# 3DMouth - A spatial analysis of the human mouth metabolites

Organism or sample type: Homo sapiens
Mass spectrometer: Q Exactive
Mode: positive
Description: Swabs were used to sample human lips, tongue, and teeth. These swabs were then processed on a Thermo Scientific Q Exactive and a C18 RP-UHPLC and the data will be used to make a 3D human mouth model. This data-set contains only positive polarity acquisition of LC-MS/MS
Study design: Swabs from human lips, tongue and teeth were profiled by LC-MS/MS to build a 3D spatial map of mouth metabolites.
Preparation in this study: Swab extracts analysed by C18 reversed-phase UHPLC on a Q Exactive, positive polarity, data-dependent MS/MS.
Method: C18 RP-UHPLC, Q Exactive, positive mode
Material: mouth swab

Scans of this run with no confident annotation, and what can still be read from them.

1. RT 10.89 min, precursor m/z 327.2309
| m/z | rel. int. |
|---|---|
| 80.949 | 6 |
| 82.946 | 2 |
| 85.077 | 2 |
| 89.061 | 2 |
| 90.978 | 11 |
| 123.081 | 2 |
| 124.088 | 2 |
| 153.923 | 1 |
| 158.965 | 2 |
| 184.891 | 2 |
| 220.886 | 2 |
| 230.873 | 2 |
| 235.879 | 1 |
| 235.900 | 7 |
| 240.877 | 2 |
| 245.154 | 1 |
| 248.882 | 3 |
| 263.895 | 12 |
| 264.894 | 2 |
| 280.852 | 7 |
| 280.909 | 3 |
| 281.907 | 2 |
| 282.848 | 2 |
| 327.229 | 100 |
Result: Best ion formula, uncertain: C20H32NaO2+.

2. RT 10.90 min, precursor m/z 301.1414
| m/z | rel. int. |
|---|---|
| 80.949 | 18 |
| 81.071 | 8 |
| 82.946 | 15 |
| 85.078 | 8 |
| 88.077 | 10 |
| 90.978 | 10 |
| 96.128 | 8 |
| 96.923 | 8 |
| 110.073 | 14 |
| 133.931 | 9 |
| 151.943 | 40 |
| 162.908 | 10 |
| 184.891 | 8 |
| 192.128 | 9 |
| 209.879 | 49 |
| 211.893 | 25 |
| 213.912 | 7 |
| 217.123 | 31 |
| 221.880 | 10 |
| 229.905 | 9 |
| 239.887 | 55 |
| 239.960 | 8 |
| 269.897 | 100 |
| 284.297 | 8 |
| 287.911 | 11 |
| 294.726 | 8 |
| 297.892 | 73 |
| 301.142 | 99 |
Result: By mass alone: 88.077 C4H10NO+, 81.071 C6H9+. No formula scored well. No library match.

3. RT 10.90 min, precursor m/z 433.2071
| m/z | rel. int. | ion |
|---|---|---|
| 83.050 | 7 | C5H7O+ |
| 111.044 | 16 | C6H7O2+ |
| 127.075 | 4 | C7H11O2+ |
| 129.055 | 5 | C6H9O3+ |
| 155.070 | 100 |  |
| 156.073 | 10 |  |
| 173.081 | 21 | C8H13O4+ |
| 217.107 | 16 | C10H17O5+ |
| 389.180 | 9 | C18H29O9+ |
| 433.206 | 36 | C20H33O10+ (precursor) |
Result: [M+H]+ of C20H32O10; best candidate, uncertain: 1,4,7,14,17,20-hexaoxacyclohexacosane-8,13,21,26-tetrone, O=C1CCCCC(=O)OCCOCCOC(=O)CCCCC(=O)OCCOCCO1. Class: Carboxylic acids and derivatives.
Possible structures for C20H32O10 [M+H]+ (probability): 1,4,7,14,17,20-hexaoxacyclohexacosane-8,13,21,26-tetrone, O=C1CCCCC(=O)OCCOCCOC(=O)CCCCC(=O)OCCOCCO1 0.67 | none of these 0.33

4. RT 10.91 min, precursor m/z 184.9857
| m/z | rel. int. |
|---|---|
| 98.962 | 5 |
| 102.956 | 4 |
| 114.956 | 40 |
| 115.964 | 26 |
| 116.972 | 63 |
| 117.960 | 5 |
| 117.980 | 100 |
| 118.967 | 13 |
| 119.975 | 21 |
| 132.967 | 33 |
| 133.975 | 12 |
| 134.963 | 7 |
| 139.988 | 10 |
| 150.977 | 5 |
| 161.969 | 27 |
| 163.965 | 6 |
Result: Likely inorganic or metal-containing ion.

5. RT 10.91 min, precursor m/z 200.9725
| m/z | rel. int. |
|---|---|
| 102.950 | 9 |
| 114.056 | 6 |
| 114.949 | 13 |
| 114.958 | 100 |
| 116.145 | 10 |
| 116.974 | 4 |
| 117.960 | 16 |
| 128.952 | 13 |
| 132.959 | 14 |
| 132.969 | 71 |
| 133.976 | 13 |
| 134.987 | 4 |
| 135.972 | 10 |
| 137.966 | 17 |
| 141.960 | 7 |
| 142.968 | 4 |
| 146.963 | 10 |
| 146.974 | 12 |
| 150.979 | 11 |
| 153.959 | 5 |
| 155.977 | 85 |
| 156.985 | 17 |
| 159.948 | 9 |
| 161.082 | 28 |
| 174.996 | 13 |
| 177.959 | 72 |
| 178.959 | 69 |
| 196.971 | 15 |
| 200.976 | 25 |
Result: Likely inorganic or metal-containing ion.

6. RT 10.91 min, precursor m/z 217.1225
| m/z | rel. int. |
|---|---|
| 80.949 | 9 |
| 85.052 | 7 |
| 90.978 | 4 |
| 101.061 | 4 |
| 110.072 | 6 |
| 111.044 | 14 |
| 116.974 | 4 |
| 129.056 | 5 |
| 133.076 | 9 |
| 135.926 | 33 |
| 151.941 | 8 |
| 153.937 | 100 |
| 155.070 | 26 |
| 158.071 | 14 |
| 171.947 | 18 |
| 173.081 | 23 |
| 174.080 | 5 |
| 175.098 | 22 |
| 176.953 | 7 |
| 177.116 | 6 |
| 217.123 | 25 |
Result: Best ion formula, uncertain: C14H17O2+. The call may need more than this one scan. Some main peaks are unassigned, so the spectrum may be mixed.

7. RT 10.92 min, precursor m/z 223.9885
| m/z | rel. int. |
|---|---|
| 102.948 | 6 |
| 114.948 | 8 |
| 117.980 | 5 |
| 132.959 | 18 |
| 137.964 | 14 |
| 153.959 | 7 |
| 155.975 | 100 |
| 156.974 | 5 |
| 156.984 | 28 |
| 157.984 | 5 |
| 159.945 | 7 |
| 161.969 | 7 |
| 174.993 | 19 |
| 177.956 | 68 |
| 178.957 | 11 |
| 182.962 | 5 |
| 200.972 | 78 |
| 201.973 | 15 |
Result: Likely inorganic or metal-containing ion.

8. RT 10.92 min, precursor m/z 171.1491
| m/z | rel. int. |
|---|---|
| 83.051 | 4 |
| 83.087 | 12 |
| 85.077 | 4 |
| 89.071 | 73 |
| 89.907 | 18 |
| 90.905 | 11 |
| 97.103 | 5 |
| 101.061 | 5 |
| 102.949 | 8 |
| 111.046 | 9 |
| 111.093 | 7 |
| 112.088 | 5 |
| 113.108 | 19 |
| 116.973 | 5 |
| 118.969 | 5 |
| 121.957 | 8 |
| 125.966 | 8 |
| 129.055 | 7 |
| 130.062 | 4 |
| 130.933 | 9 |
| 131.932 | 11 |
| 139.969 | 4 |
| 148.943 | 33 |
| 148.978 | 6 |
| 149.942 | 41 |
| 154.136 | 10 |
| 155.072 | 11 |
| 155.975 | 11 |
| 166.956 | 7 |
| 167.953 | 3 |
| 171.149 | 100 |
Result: C9H19N2O+; most likely C9H18N2O as [M+H]+. No structure assigned.
